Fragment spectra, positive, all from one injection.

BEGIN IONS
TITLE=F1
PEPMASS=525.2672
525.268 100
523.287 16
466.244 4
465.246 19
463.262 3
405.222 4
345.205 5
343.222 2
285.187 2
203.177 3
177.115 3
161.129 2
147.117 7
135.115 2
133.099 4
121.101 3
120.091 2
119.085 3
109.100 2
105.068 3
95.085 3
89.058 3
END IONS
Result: Ion formula probably C25H42NaO10+. A better scan would help confirm this. Eluted at 4.0 min.
Annotated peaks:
95.085: C7H11+
109.100: C8H13+
119.085: C9H11+
121.101: C9H13+
147.117: C11H15+
465.246: C23H38NaO8+ (C2H4O2 lost)
525.268: C25H42NaO10+ precursor

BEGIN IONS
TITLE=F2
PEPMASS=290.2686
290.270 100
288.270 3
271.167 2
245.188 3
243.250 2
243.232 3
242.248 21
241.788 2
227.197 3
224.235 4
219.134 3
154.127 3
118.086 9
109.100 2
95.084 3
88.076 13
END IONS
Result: Ion formula probably C16H36NO3+. Eluted at 3.9 min.
Candidates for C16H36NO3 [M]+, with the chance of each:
0.43 dodecyl-hydroxy-bis(2-hydroxyethyl)azanium, CCCCCCCCCCCC[N+](O)(CCO)CCO
0.57 none of these
Annotated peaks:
88.076: C4H10NO+
109.100: C8H13+
118.086: C5H12NO2+
242.248: C15H32NO+ (CH4O2 lost)
243.232: C15H31O2+ (CH5NO lost)
290.270: C16H36NO3+ precursor

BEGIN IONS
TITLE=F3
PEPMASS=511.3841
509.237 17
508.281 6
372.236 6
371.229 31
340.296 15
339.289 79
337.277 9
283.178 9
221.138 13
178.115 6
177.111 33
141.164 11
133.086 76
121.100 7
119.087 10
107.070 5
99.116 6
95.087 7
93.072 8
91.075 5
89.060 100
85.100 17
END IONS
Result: Tentatively CCCCCCCCCCOCCOCCOCCOCCOCCOCCOCCOCCO or a related isomer (C26H54O9, [M+H]+). A better scan would help confirm this. Eluted at 4.0 min.
Candidates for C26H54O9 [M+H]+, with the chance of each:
0.57 CCCCCCCCCCOCCOCCOCCOCCOCCOCCOCCOCCO
0.43 none of these
Annotated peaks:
85.100: C6H13+
89.060: C4H9O2+
91.075: C4H11O2+
99.116: C7H15+
107.070: C4H11O3+
133.086: C6H13O3+
141.164: C10H21+
177.111: C8H17O4+
221.138: C10H21O5+

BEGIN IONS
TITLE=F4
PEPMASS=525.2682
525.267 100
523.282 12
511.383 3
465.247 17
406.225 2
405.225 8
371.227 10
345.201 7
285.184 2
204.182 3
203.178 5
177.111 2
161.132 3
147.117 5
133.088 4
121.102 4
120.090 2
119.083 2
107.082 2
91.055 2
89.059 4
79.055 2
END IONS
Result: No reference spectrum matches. No formula scored well. Neutral losses: C2H4O2 to 465.247. Fragments with one fitting formula: 161.132 C12H17+, 147.117 C11H15+, 121.102 C9H13+, 91.055 C7H7+, 79.055 C6H7+. Eluted at 4.0 min.

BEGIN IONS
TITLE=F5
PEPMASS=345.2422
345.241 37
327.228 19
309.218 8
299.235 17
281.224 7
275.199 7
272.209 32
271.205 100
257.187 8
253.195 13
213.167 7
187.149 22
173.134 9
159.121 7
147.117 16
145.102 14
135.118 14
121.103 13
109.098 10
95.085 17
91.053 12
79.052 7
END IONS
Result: Ion formula C22H33O3+; adduct and structure open. A better scan would help confirm this. Eluted at 4.1 min.
Annotated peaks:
91.053: C7H7+
95.085: C7H11+
145.102: C11H13+
147.117: C11H15+
187.149: C14H19+
253.195: C19H25+ (C3H8O3 lost)
271.205: C19H27O+ (C3H6O2 lost)
345.241: C22H33O3+ precursor

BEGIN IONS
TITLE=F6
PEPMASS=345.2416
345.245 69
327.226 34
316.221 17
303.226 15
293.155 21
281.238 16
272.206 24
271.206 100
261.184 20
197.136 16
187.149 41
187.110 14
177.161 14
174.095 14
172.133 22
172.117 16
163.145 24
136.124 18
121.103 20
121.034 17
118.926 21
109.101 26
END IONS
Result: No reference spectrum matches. No formula scored well. Fragments with one fitting formula: 109.101 C8H13+. Eluted at 4.1 min.

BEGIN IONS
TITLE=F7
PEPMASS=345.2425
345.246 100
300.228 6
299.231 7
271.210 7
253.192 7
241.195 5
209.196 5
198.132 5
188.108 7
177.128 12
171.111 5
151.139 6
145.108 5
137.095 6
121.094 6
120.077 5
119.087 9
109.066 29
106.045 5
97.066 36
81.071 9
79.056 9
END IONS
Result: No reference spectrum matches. No formula scored well. Fragments with one fitting formula: 145.108 C5H13N4O+. Eluted at 4.0 min.

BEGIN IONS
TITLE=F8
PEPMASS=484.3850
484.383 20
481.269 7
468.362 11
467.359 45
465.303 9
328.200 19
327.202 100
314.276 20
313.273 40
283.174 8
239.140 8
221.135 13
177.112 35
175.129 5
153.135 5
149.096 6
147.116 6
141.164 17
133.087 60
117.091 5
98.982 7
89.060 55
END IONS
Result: Ion formula probably C24H54NO8+. A better scan would help confirm this. Eluted at 4.0 min.
Candidates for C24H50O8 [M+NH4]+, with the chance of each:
0.24 CCCCCCCCCCOCCOCCOCCOCCOCCOCCOCCO
0.04 CCCCCCCCCCC(O)COCCOCCOCCOCCOCCOCCO
0.72 none of these
Annotated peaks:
89.060: C4H9O2+
117.091: C6H13O2+
141.164: C10H21+
147.116: C11H15+
149.096: C10H13O+
177.112: C8H17O4+
283.174: C12H27O7+
327.202: C14H31O8+
467.359: C24H51O8+ (NH3 lost)
484.383: C24H54NO8+ precursor

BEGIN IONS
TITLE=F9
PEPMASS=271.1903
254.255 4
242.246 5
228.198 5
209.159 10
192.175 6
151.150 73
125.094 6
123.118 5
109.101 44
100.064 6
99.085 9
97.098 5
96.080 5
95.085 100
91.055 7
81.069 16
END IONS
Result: C15H27O4+; most likely C15H26O4 as [M+H]+. No structure assigned. A better scan would help confirm this. Eluted at 3.9 min.
Annotated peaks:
81.069: C6H9+
91.055: C7H7+
95.085: C7H11+
109.101: C8H13+

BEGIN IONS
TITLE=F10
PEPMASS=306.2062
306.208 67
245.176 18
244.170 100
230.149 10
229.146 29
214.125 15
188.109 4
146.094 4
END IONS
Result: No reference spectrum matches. Formula candidates: C18H28NO3+, score 0.43. Eluted at 4.1 min.

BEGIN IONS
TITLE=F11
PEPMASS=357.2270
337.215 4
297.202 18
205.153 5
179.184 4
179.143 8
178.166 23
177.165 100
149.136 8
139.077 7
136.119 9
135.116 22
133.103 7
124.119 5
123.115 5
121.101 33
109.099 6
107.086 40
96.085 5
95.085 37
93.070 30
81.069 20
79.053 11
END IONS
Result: C19H33O6+; most likely C19H32O6 as [M+H]+. No structure assigned. A better scan would help confirm this. Eluted at 4.0 min.
Annotated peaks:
81.069: C6H9+
93.070: C7H9+
95.085: C7H11+
107.086: C8H11+
121.101: C9H13+
135.116: C10H15+
177.165: C13H21+
179.143: C12H19O+

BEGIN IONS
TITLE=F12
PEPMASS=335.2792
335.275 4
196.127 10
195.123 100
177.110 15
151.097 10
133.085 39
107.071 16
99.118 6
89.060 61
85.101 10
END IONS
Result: C18H39O5+; most likely C18H38O5 as [M+H]+. No structure assigned. A better scan would help confirm this. Eluted at 4.1 min.
Candidates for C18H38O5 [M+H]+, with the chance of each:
0.27 2-[2-[2-(2-decoxyethoxy)ethoxy]ethoxy]ethanol, CCCCCCCCCCOCCOCCOCCOCCO
0.05 2-[2-[2-[2-(3-methylnonoxy)ethoxy]ethoxy]ethoxy]ethanol, CCCCCCC(C)CCOCCOCCOCCOCCO
0.05 2-[2-[2-[2-(2-methylnonoxy)ethoxy]ethoxy]ethoxy]ethanol, CCCCCCCC(C)COCCOCCOCCOCCO
0.03 2-[2-[2-[2-(6-methylnonoxy)ethoxy]ethoxy]ethoxy]ethanol, CCCC(C)CCCCCOCCOCCOCCOCCO
0.03 2-[2-[2-[2-(4-methylnonoxy)ethoxy]ethoxy]ethoxy]ethanol, CCCCCC(C)CCCOCCOCCOCCOCCO
0.57 none of these
Annotated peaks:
85.101: C6H13+
107.071: C4H11O3+
151.097: C6H15O4+
195.123: C8H19O5+

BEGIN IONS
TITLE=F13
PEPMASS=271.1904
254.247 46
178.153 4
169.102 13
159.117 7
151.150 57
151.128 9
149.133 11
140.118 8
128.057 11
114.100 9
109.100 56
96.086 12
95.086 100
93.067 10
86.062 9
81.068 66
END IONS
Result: Ion formula C15H27O4+; adduct and structure open. A better scan would help confirm this. Some main peaks are unassigned, so the spectrum may be mixed. Eluted at 3.9 min.

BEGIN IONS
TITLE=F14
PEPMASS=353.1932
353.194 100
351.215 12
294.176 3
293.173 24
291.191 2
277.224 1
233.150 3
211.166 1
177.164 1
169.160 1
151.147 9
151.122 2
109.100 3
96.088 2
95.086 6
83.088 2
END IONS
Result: Ion formula probably C17H30NaO6+. A better scan would help confirm this. Eluted at 3.9 min.
Annotated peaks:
95.086: C7H11+
109.100: C8H13+
177.164: C13H21+
211.166: C11H24NaO2+
293.173: C17H25O4+ (H5NaO2 lost)
353.194: C17H30NaO6+ precursor

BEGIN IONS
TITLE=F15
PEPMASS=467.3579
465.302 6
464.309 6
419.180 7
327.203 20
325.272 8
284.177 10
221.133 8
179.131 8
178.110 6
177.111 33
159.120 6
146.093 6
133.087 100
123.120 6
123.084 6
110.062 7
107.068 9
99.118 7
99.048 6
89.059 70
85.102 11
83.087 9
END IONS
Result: Ion formula probably C24H51O8+. Eluted at 4.0 min.

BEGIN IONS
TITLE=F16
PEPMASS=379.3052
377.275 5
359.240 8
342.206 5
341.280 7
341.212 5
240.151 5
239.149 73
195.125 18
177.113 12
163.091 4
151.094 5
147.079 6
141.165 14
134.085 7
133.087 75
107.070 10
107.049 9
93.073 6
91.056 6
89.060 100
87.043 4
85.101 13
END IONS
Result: C20H43O6+; most likely C20H42O6 as [M+H]+. No structure assigned. A better scan would help confirm this. Eluted at 4.1 min.
Candidates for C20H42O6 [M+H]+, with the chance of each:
0.25 2-[2-[2-[2-(2-decoxyethoxy)ethoxy]ethoxy]ethoxy]ethanol, CCCCCCCCCCOCCOCCOCCOCCOCCO
0.07 CC(C)CCCCCCCOCCOCCOCCOCCOCCO
0.05 CCCCCCC(C)CCOCCOCCOCCOCCOCCO
0.03 CCCCCCCCC(C)OCCOCCOCCOCCOCCO
0.60 none of these
Annotated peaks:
85.101: C6H13+
87.043: C4H7O2+
89.060: C4H9O2+
107.049: C7H7O+
107.070: C4H11O3+
177.113: C8H17O4+
239.149: C10H23O6+

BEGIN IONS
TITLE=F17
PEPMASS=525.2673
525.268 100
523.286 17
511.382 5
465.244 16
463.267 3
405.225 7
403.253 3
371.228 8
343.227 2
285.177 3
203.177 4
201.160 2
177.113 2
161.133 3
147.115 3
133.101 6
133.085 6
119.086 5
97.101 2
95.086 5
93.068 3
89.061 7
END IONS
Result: Ion formula probably C25H42NaO10+. A better scan would help confirm this. Eluted at 4.0 min.
Annotated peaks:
95.086: C7H11+
97.101: C7H13+
119.086: C9H11+
133.085: C6H13O3+
133.101: C10H13+
177.113: C8H17O4+
343.227: C22H31O3+
371.228: C16H35O9+
405.225: C21H34NaO6+
463.267: C24H40NaO7+ (CH2O3 lost)
465.244: C23H38NaO8+ (C2H4O2 lost)
525.268: C25H42NaO10+ precursor

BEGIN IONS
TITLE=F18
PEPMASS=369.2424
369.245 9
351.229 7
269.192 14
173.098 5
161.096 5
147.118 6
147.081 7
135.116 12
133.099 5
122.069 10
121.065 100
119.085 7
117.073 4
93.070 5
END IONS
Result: C24H33O3+; most likely C24H32O3 as [M+H]+. No structure assigned. A better scan would help confirm this. Eluted at 4.1 min.
Candidates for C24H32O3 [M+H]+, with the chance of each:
0.25 CCC=CCOC1CC2C(CCC3(C)C(=O)CCC23)C2(C)C=CC(=O)C=C12
0.14 C=CCC1CC2=CC(=O)C=CC2(C)C2CCC3(C)C(OC(C)=O)CCC3C12
0.03 CC(C=CC(=O)O)C1CCC2C3CCC4=CC(=O)C=CC4(C)C3CCC12C
0.58 none of these
Annotated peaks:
93.070: C7H9+
119.085: C9H11+
121.065: C8H9O+
135.116: C10H15+
147.081: C10H11O+
161.096: C11H13O+
369.245: C24H33O3+ precursor

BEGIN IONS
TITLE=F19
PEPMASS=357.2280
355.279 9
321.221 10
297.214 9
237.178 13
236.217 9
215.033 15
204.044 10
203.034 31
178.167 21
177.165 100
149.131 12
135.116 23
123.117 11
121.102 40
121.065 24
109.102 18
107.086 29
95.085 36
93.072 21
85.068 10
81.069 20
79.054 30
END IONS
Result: Ion formula probably C19H33O6+. Eluted at 4.0 min.

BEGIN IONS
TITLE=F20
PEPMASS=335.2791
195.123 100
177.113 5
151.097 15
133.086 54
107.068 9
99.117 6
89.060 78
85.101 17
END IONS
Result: Tentatively 2-[2-[2-(2-decoxyethoxy)ethoxy]ethoxy]ethanol, CCCCCCCCCCOCCOCCOCCOCCO or a related isomer (C18H38O5, [M+H]+). Eluted at 4.1 min.
Candidates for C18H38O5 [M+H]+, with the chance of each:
0.55 2-[2-[2-(2-decoxyethoxy)ethoxy]ethoxy]ethanol, CCCCCCCCCCOCCOCCOCCOCCO
0.06 2-[2-[2-[2-(3-methylnonoxy)ethoxy]ethoxy]ethoxy]ethanol, CCCCCCC(C)CCOCCOCCOCCOCCO
0.03 2-[2-[2-[2-(2-methylnonoxy)ethoxy]ethoxy]ethoxy]ethanol, CCCCCCCC(C)COCCOCCOCCOCCO
0.36 none of these
Annotated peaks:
85.101: C6H13+
99.117: C7H15+
151.097: C6H15O4+
195.123: C8H19O5+

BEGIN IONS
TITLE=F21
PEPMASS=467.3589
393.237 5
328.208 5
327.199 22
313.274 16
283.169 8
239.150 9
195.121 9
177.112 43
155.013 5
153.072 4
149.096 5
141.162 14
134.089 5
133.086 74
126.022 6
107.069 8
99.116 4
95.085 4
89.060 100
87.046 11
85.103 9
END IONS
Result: Ion formula probably C24H51O8+. A better scan would help confirm this. Eluted at 4.0 min.
Candidates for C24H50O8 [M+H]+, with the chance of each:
0.22 CCCCCCCCCCOCCOCCOCCOCCOCCOCCOCCO
0.10 OCCOCCOCCOCCCCCCCCCCCCOCCOCCOCCO
0.04 CCCCCCCCCCC(O)COCCOCCOCCOCCOCCOCCO
0.64 none of these
Annotated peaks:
89.060: C4H9O2+
95.085: C7H11+
99.116: C7H15+
107.069: C4H11O3+
133.086: C6H13O3+
149.096: C10H13O+
177.112: C8H17O4+

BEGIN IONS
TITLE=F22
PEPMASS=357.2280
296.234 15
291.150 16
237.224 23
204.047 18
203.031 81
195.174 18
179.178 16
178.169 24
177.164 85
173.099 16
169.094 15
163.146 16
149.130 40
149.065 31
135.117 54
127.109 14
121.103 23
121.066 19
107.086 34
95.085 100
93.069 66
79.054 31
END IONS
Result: C19H33O6+; most likely C19H32O6 as [M+H]+. No structure assigned. A better scan would help confirm this. Eluted at 4.0 min.
Annotated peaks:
79.054: C6H7+
93.069: C7H9+
95.085: C7H11+
107.086: C8H11+
121.066: C8H9O+
135.117: C10H15+
177.164: C13H21+
179.178: C13H23+
195.174: C13H23O+

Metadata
Source: Homo sapiens
Acquired on: maXis
Material: feces (swab extract)
Extract: 90% ethanol
Project: AMG 500 09202016
MassIVE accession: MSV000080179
